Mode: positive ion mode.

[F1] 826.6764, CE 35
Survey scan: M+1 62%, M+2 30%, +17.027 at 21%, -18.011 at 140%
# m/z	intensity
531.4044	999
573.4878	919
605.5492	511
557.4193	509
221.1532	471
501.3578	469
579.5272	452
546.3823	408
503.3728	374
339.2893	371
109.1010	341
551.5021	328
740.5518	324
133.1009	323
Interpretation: Low-mass fragments fit 109.1010 C8H13+. No formula scored well. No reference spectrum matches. Retention time: 8.8 min.

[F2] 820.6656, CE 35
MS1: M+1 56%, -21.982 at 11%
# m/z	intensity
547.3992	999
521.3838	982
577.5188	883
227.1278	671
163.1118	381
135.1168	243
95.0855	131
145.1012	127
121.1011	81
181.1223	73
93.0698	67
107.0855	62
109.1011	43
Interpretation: Tentative composition C49H90NO8+. Retention time: 8.8 min.
Peak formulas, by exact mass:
m/z 93.0698 C7H9+
m/z 95.0855 C7H11+
m/z 107.0855 C8H11+
m/z 109.1011 C8H13+
m/z 135.1168 C10H15+
m/z 145.1012 C11H13+
m/z 163.1118 C11H15O+
m/z 181.1223 C11H17O2+
m/z 227.1278 C12H19O4+
m/z 521.3838 C31H53O6+
m/z 547.3992 C33H55O6+
m/z 577.5188 C37H69O4+

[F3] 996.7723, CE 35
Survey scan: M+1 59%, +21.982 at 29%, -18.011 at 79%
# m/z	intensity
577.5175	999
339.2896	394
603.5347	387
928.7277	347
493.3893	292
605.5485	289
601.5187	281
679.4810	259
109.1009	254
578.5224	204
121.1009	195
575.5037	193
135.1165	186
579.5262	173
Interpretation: Low-mass fragments fit 135.1165 C10H15+, 109.1009 C8H13+. No formula scored well. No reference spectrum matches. Retention time: 8.8 min.

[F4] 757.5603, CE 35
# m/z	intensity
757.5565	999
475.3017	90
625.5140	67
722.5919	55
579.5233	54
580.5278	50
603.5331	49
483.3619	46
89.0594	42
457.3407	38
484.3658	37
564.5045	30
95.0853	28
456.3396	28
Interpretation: Tentative composition C44H78NaO8+. The spectrum may be mixed. Retention time: 8.8 min.
Peak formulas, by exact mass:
m/z 95.0853 C7H11+
m/z 475.3017 C26H44NaO6+
m/z 625.5140 C39H70NaO4+ loss of C5H8O4
m/z 757.5565 C44H78NaO8+ precursor

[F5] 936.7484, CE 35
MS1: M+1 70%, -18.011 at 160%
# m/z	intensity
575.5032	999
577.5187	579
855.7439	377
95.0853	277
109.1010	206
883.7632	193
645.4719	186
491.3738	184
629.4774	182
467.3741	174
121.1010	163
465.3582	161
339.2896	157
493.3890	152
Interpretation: Low-mass fragments fit 109.1010 C8H13+, 95.0853 C7H11+. No formula scored well. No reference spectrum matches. Retention time: 8.8 min.

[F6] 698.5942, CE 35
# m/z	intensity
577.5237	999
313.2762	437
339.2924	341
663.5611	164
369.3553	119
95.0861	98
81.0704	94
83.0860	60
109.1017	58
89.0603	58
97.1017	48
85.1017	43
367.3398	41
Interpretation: Low-mass fragments fit 109.1017 C8H13+, 95.0861 C7H11+, 89.0603 C4H9O2+, 83.0860 C6H11+, 81.0704 C6H9+. No formula scored well. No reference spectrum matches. Retention time: 8.8 min.

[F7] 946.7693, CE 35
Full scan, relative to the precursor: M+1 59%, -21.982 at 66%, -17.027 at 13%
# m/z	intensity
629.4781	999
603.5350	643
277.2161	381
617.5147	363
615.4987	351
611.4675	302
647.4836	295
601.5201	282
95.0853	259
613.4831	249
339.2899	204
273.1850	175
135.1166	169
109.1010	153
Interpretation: Tentative composition C57H104NO9+. Retention time: 8.8 min.
Peak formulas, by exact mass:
m/z 95.0853 C7H11+
m/z 109.1010 C8H13+
m/z 135.1166 C10H15+
m/z 273.1850 C18H25O2+
m/z 277.2161 C18H29O2+
m/z 339.2899 C21H39O3+
m/z 601.5201 C39H69O4+
m/z 603.5350 C39H71O4+
m/z 613.4831 C39H65O5+
m/z 615.4987 C39H67O5+
m/z 617.5147 C39H69O5+
m/z 629.4781 C39H65O6+

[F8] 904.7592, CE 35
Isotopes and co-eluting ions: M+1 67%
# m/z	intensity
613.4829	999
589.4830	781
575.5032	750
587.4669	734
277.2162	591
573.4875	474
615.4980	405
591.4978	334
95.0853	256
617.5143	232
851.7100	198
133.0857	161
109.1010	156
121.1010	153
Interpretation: Composition C55H102NO8+; not identified further. Likely class: Glycerolipids. Retention time: 8.8 min.
Peak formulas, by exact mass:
m/z 95.0853 C7H11+
m/z 109.1010 C8H13+
m/z 277.2162 C18H29O2+
m/z 573.4875 C37H65O4+
m/z 575.5032 C37H67O4+
m/z 587.4669 C37H63O5+
m/z 589.4830 C37H65O5+
m/z 591.4978 C37H67O5+
m/z 615.4980 C39H67O5+
m/z 617.5143 C39H69O5+
m/z 851.7100 C55H95O6+ loss of 2 H2O + NH3

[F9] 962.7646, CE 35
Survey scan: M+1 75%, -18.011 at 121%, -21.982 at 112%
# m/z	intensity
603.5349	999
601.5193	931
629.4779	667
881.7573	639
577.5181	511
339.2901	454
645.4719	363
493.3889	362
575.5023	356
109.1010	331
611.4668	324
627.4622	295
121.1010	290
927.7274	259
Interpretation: Mass differences fit H2O + NH3 to 927.7274. Low-mass fragments fit 109.1010 C8H13+. No formula scored well. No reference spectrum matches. Retention time: 8.8 min.

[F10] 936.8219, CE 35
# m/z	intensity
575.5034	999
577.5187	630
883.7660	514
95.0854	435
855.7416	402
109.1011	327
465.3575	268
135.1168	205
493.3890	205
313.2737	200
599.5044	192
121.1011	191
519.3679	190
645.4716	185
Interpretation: Ion C57H110NO8+, likely [M+NH4]+ of C57H106O8; structure open. The spectrum may be mixed. Retention time: 8.8 min.
Peak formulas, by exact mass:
m/z 95.0854 C7H11+
m/z 109.1011 C8H13+
m/z 135.1168 C10H15+
m/z 313.2737 C19H37O3+
m/z 465.3575 C28H49O5+
m/z 493.3890 C30H53O5+
m/z 575.5034 C37H67O4+
m/z 577.5187 C37H69O4+
m/z 855.7416 C55H99O6+ loss of C2H11NO2

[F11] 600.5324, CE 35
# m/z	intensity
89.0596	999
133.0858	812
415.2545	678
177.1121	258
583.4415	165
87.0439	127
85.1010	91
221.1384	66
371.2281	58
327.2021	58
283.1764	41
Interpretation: Low-mass fragments fit 89.0596 C4H9O2+, 87.0439 C4H7O2+, 85.1010 C6H13+. Commonly read as 89.0596 (polyethylene glycol unit), though other structures fit. No formula scored well. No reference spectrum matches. The spectrum may be mixed. Retention time: 8.9 min.

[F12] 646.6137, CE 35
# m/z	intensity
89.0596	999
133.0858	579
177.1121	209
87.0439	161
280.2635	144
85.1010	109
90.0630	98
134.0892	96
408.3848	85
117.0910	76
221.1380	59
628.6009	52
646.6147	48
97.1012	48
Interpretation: Tentative composition C42H80NO3+. The spectrum may be mixed. Retention time: 8.9 min.
Peak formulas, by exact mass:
m/z 85.1010 C6H13+
m/z 87.0439 C4H7O2+
m/z 97.1012 C7H13+
m/z 117.0910 C6H13O2+
m/z 280.2635 C18H34NO+
m/z 408.3848 C26H50NO2+
m/z 628.6009 C42H78NO2+ loss of H2O
m/z 646.6147 C42H80NO3+ precursor

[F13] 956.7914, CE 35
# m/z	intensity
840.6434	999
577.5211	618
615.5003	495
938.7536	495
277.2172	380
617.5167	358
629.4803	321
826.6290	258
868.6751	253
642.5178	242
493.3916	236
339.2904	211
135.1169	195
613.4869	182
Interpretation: Tentative composition C59H106NO8+. Retention time: 8.9 min.
Peak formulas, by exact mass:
m/z 135.1169 C10H15+
m/z 277.2172 C18H29O2+
m/z 339.2904 C21H39O3+
m/z 493.3916 C33H51NO2+•
m/z 615.5003 C39H67O5+
m/z 617.5167 C39H69O5+
m/z 629.4803 C39H65O6+
m/z 642.5178 C41H70O5+•
m/z 826.6290 C51H86O8+•
m/z 840.6434 C52H88O8+•
m/z 868.6751 C54H92O8+•
m/z 938.7536 C59H102O8+•

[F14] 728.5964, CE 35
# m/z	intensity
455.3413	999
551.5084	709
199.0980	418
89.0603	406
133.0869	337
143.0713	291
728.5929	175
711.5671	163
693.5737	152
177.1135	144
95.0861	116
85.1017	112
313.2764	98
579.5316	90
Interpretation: Mass differences fit NH3 to 711.5671. Low-mass fragments fit 95.0861 C7H11+, 89.0603 C4H9O2+, 85.1017 C6H13+. Commonly read as 89.0603 (polyethylene glycol unit), though other structures fit. No formula scored well. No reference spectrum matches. Retention time: 8.9 min.

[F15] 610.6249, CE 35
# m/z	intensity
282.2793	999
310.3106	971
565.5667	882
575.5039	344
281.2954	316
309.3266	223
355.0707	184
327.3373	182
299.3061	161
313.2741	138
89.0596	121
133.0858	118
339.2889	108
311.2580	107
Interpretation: Mass differences fit C2H7N to 565.5667. Low-mass fragments fit 89.0596 C4H9O2+. No formula scored well. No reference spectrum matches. The spectrum may be mixed. Retention time: 8.9 min.

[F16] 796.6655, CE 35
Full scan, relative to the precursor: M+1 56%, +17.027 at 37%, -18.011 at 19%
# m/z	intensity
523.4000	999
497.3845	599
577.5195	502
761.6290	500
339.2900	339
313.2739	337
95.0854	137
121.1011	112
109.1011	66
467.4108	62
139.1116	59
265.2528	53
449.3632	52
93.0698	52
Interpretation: Tentative composition C47H90NO8+. Retention time: 8.9 min.
Peak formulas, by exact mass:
m/z 93.0698 C7H9+
m/z 95.0854 C7H11+
m/z 109.1011 C8H13+
m/z 139.1116 C9H15O+
m/z 265.2528 C18H33O+
m/z 313.2739 C19H37O3+
m/z 339.2900 C21H39O3+
m/z 449.3632 C28H49O4+
m/z 467.4108 C29H55O4+
m/z 497.3845 C29H53O6+
m/z 523.4000 C31H55O6+
m/z 577.5195 C37H69O4+
m/z 761.6290 C47H85O7+ loss of H2O + NH3

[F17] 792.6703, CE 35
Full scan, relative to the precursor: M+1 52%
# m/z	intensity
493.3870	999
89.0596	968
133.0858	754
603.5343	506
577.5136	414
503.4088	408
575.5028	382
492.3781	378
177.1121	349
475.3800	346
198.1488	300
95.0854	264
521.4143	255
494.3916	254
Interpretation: Tentative composition C48H90NO7+. This ion alone may not settle the call. Retention time: 8.9 min.
Peak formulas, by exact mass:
m/z 95.0854 C7H11+
m/z 198.1488 C11H20NO2+
m/z 475.3800 C30H51O4+
m/z 492.3781 C30H52O5+•
m/z 493.3870 C30H53O5+
m/z 503.4088 C32H55O4+
m/z 575.5028 C37H67O4+
m/z 603.5343 C39H71O4+ loss of C9H19NO3

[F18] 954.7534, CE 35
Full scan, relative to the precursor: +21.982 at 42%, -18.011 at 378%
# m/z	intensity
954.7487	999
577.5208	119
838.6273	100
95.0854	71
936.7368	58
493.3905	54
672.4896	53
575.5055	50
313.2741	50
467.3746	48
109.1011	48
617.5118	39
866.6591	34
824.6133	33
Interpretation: Low-mass fragments fit 109.1011 C8H13+, 95.0854 C7H11+. No formula scored well. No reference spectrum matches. Retention time: 8.9 min.

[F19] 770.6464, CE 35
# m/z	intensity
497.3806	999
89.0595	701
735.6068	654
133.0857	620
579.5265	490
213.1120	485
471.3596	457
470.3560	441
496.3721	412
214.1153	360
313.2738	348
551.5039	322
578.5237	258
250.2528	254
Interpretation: Tentative composition C45H88NO8+. A better scan would help confirm this. The spectrum may be mixed. Retention time: 8.9 min.
Peak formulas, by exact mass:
m/z 213.1120 C11H17O4+
m/z 250.2528 C17H32N+
m/z 313.2738 C19H37O3+
m/z 497.3806 C29H53O6+
m/z 551.5039 C35H67O4+

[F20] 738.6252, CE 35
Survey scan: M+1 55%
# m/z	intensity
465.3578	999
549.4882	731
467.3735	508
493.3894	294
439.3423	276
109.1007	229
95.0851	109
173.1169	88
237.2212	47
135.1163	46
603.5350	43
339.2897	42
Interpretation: Tentatively CCCCCC=CCC=CCCCCCCCC(=O)OCC(CO)COC(=O)CCCC(=O)OC(CCCCCCCC)CCCCCCCC or a related isomer (C44H80O7, [M+NH4]+). Retention time: 8.9 min.
Peak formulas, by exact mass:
m/z 95.0851 C7H11+
m/z 109.1007 C8H13+
m/z 135.1163 C10H15+
m/z 173.1169 C9H17O3+
m/z 237.2212 C16H29O+
m/z 339.2897 C21H39O3+
m/z 439.3423 C26H47O5+
m/z 465.3578 C28H49O5+
m/z 467.3735 C28H51O5+
m/z 493.3894 C30H53O5+
m/z 549.4882 C35H65O4+ loss of C9H19NO3
m/z 603.5350 C39H71O4+ loss of C5H13NO3

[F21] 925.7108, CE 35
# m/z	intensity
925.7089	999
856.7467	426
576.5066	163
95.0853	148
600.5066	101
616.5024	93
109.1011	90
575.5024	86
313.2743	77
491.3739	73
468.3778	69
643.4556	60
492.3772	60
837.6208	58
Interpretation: Tentative composition C55H98NaO9+. This ion alone may not settle the call. The spectrum may be mixed. Retention time: 8.9 min.
Peak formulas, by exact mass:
m/z 95.0853 C7H11+
m/z 109.1011 C8H13+
m/z 313.2743 C19H37O3+
m/z 491.3739 C30H51O5+
m/z 837.6208 C50H86NaO8+ loss of C5H12O
m/z 925.7089 C55H98NaO9+ precursor

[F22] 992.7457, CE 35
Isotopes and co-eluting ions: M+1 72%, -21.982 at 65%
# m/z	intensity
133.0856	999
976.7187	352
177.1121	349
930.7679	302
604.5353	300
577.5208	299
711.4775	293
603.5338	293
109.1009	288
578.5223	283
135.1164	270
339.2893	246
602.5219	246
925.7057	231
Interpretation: Low-mass fragments fit 135.1164 C10H15+, 109.1009 C8H13+. No formula scored well. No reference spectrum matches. Retention time: 8.9 min.

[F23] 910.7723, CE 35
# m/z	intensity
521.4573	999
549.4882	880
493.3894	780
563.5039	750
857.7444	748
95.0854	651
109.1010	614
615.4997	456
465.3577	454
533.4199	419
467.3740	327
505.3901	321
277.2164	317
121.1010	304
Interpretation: Low-mass fragments fit 109.1010 C8H13+, 95.0854 C7H11+. No formula scored well. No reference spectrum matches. The spectrum may be mixed. Retention time: 8.9 min.

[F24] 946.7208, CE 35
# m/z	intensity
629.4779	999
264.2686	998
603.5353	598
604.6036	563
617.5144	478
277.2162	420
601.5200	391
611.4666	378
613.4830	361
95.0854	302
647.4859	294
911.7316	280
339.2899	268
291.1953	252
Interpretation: Composition C52H100NO13+; not identified further. Likely class: Sphingolipids. The spectrum may be mixed. Retention time: 8.9 min.
Peak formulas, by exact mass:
m/z 95.0854 C7H11+
m/z 264.2686 C18H34N+
m/z 277.2162 C18H29O2+
m/z 291.1953 C18H27O3+
m/z 339.2899 C21H39O3+
m/z 603.5353 C39H71O4+
m/z 604.6036 C40H78NO2+

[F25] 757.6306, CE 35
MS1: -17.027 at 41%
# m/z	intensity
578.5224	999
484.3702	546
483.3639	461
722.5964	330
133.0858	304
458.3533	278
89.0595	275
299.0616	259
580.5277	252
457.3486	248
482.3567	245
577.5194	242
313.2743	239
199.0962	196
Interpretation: Likely siloxane background ion. A better scan would help confirm this. Retention time: 8.9 min.

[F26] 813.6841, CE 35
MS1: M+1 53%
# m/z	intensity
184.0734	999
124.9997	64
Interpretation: Ion C47H94N2O6P+, likely [M+H]+ of C47H93N2O6P; structure open. Likely class: Sphingolipids. Retention time: 8.9 min.
Peak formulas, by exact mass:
m/z 124.9997 C2H6O4P+
m/z 184.0734 C5H15NO4P+

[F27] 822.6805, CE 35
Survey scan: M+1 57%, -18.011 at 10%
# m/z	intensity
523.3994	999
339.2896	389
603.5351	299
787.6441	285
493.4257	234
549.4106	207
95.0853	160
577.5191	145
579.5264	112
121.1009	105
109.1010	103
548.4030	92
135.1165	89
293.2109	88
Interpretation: Tentative composition C49H92NO8+. Retention time: 8.9 min.
Peak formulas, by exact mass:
m/z 95.0853 C7H11+
m/z 109.1010 C8H13+
m/z 135.1165 C10H15+
m/z 293.2109 C18H29O3+
m/z 339.2896 C21H39O3+
m/z 493.4257 C31H57O4+
m/z 523.3994 C31H55O6+
m/z 577.5191 C37H69O4+
m/z 603.5351 C39H71O4+
m/z 787.6441 C49H87O7+ loss of H2O + NH3

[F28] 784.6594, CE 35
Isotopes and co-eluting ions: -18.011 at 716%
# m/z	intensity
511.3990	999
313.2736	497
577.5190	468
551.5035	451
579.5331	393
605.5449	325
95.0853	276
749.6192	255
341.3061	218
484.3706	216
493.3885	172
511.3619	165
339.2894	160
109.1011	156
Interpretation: Mass differences fit H2O + NH3 to 749.6192. Low-mass fragments fit 109.1011 C8H13+, 95.0853 C7H11+. No formula scored well. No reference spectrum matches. Retention time: 9.0 min.

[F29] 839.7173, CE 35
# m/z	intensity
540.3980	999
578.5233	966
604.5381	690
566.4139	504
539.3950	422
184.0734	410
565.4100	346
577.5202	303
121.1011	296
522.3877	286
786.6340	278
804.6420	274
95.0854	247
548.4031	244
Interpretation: Low-mass fragments fit 95.0854 C7H11+. No formula scored well. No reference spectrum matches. The spectrum may be mixed. Retention time: 9.0 min.

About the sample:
Sample origin: Homo sapiens
Acquired on: Obitrap ID-X Tribrid
Clinical group: deceased body donor
Time: 2-10 days (fresh, pre-placement)
Material: tibial bone
Decomposition stage: Fresh
Method: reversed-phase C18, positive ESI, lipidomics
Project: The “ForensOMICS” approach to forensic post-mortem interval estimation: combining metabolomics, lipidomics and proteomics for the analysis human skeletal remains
